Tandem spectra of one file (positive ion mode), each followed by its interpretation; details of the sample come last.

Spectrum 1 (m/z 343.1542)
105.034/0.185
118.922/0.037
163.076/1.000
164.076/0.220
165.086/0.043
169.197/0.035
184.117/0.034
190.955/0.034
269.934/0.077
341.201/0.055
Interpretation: [M+H]+ of C20H22O5; a weak lead is Di(propylene glycol) dibenzoate, CC(COCC(C)OC(=O)c1ccccc1)OC(=O)c1ccccc1 or something close to it. A better scan would help confirm this. (p = 0.69). Observed at 1.7 min.
Structure candidates for C20H22O5 [M+H]+, most likely first: Di(propylene glycol) dibenzoate, CC(COCC(C)OC(=O)c1ccccc1)OC(=O)c1ccccc1: 0.45; 2-(2-benzoyloxypropoxy)propyl benzoate, CC(COC(=O)c1ccccc1)OCC(C)OC(=O)c1ccccc1: 0.08; 3-(3-benzoyloxypropoxy)propyl benzoate, O=C(OCCCOCCCOC(=O)c1ccccc1)c1ccccc1: 0.07; something else: 0.40
Assigned peaks: 105.034 = C7H5O+; 163.076 = C10H11O2+

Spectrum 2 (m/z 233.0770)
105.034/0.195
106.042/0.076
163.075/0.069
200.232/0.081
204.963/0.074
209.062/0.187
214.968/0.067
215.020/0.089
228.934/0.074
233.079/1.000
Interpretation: Tentative composition C11H14NaO4+. This ion alone may not settle the call. Observed at 0.8 min.

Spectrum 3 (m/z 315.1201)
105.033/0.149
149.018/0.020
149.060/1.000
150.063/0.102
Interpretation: Tentatively Diethylene glycol dibenzoate, O=C(OCCOCCOC(=O)c1ccccc1)c1ccccc1 (C18H18O5, [M+H]+). (p = 0.62). Observed at 2.3 min.
Structure candidates for C18H18O5 [M+H]+, most likely first: Diethylene glycol dibenzoate, O=C(OCCOCCOC(=O)c1ccccc1)c1ccccc1: 0.62; something else: 0.38
Assigned peaks: 105.033 = C7H5O+; 149.060 = C9H9O2+

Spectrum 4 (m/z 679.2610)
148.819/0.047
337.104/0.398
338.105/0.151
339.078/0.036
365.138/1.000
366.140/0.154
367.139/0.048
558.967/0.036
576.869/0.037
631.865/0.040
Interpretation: Tentative formulas, best first: C37H40N2NaO9+ (59% of fragment height). Observed at 2.9 min.

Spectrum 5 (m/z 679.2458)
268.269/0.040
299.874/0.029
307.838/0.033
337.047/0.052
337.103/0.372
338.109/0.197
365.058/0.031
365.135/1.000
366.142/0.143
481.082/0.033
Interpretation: Tentative composition C35H35N8O5S+. A better scan would help confirm this. (p = 0.65). Observed at 1.8 min.
Structure candidates for C35H34N8O5S [M+H]+, most likely first: [C-]#[N+]C(=Cc1cc2c(s1)-c1ccc(N(C)CCOC(=O)NCc3ccc(COc4nc(N)nc5nc[nH]c45)cc3)cc1C2(C)C)C(=O)OC: 0.19; COC(=O)C(C#N)=Cc1cc2c(s1)-c1ccc(N(C)CCOC(=O)NCc3ccc(COc4nc(N)nc5nc[nH]c45)cc3)cc1C2(C)C: 0.10; something else: 0.71

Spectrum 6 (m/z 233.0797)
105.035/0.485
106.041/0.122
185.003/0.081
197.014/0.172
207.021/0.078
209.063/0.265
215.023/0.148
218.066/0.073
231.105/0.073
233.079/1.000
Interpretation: Tentative composition C13H13O4+. A better scan would help confirm this. Observed at 1.2 min.

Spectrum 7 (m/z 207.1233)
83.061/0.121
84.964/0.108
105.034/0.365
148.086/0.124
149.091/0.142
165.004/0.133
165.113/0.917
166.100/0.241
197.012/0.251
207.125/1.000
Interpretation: Precursor loses C2H2O to 165.113. Low-mass fragments fit 148.086 C8H10N3+, 83.061 C4H7N2+. Tentative formulas, best first: C10H15N4O+ (40% of fragment height); C9H19O5+ (28% of fragment height). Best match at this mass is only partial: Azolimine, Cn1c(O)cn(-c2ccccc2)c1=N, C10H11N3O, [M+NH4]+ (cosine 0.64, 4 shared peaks). Observed at 3.0 min.

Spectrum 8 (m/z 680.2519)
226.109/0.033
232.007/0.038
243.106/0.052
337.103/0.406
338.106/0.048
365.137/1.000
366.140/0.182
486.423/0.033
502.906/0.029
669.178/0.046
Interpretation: Tentative composition C35H35N8O5S+. The selected precursor is its M+1 isotope peak. (p = 0.51). Observed at 2.0 min.

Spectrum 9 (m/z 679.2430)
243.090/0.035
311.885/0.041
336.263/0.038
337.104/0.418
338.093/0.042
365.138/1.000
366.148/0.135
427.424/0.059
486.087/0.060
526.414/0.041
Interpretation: Tentative composition C35H35N8O5S+. (p = 0.72). Observed at 1.2 min.
Structure candidates for C35H34N8O5S [M+H]+, most likely first: [C-]#[N+]C(=Cc1cc2c(s1)-c1ccc(N(C)CCOC(=O)NCc3ccc(COc4nc(N)nc5nc[nH]c45)cc3)cc1C2(C)C)C(=O)OC: 0.16; COC(=O)C(C#N)=Cc1cc2c(s1)-c1ccc(N(C)CCOC(=O)NCc3ccc(COc4nc(N)nc5nc[nH]c45)cc3)cc1C2(C)C: 0.07; something else: 0.77
Assigned peaks: 486.087 = C24H16N5O5S+

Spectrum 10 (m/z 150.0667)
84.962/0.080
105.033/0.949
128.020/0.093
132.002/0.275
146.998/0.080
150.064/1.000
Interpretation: Tentative composition C7H8N3O+. A better scan would help confirm this. Observed at 1.4 min.

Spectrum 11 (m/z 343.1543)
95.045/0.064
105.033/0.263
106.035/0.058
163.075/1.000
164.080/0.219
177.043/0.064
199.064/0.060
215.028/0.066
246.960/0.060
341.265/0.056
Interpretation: Tentatively Di(propylene glycol) dibenzoate, CC(COCC(C)OC(=O)c1ccccc1)OC(=O)c1ccccc1 (C20H22O5, [M+H]+). Likely class: Benzene and substituted derivatives. (p = 0.51). Observed at 2.8 min.
Structure candidates for C20H22O5 [M+H]+, most likely first: Di(propylene glycol) dibenzoate, CC(COCC(C)OC(=O)c1ccccc1)OC(=O)c1ccccc1: 0.51; 2-(2-benzoyloxypropoxy)propyl benzoate, CC(COC(=O)c1ccccc1)OCC(C)OC(=O)c1ccccc1: 0.09; 3-(3-benzoyloxypropoxy)propyl benzoate, O=C(OCCCOCCCOC(=O)c1ccccc1)c1ccccc1: 0.07; something else: 0.33
Assigned peaks: 105.033 = C7H5O+; 163.075 = C10H11O2+

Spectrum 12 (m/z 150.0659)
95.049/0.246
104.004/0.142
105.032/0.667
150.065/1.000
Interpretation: Composition C7H8N3O+; not identified further. A better scan would help confirm this. Observed at 2.0 min.

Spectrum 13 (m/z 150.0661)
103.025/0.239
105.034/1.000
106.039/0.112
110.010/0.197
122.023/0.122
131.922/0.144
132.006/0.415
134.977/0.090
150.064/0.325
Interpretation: Tentative composition C7H8N3O+. A better scan would help confirm this. Observed at 0.8 min.

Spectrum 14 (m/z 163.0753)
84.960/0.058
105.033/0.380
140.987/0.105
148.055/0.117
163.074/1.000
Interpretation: Likely formula C10H10O2 ([M+H]+, ion C10H11O2+). (p = 0.89). Observed at 1.0 min.
Structure candidates for C10H10O2 [M+H]+, most likely first: 2-methyl-7,8-dihydrochromen-4-one, Cc1cc(=O)c2c(o1)CCC=C2: 0.35; 3-methyl-2,4-benzodioxepine, CC1OC=c2ccccc2=CO1: 0.14; Benzoylacetone, CC(=O)CC(=O)c1ccccc1: 0.11; something else: 0.40
Assigned peaks: 105.033 = C7H5O+ (loss of C3H6O); 163.074 = precursor

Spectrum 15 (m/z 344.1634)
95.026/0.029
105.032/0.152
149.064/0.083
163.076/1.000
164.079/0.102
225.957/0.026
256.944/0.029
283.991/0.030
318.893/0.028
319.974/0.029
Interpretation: Tentative formulas, best first: C15H26N3O4S+ (55% of fragment height). Observed at 1.8 min.

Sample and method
Instrument: maXis
This injection: run type: blank
Study: Danone fermentation study
